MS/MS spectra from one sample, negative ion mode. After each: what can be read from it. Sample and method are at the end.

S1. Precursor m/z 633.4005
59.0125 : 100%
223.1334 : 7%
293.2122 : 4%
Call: Best ion formula, uncertain: C36H57O9-. Energy setting: 27.5.

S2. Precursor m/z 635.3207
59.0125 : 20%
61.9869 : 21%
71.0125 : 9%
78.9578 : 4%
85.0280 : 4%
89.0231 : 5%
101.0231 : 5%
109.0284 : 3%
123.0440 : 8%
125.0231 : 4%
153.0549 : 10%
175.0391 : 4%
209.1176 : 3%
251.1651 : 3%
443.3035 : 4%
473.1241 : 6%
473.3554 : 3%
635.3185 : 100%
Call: No confident match or formula. Energy setting: 27.5.

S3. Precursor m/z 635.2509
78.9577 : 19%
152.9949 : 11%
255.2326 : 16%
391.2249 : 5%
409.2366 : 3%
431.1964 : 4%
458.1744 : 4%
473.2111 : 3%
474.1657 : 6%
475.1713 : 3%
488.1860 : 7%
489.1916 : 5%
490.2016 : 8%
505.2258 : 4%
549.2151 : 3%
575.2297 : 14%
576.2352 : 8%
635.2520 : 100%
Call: Ion formula C36H35N4O7-; adduct and structure open. Class: Tetrapyrroles and derivatives. Estimated probability 0.93. Energy setting: 27.5.
Peak formulas, by exact mass: 473.2111: C31H27N3O2-•; 489.1916: C29H29O7-; 505.2258: C31H29N4O3-; 549.2151: C32H29N4O5- loss of C4H6O2; 575.2297: C34H31N4O5- loss of C2H4O2; 635.2520: C36H35N4O7- precursor

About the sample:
Species named by the depositors: Carya illinoinensis
MS platform: Q Exactive
Study: Reference metabolome of Carya illinoinensis, several tissues, redundant spectra removed
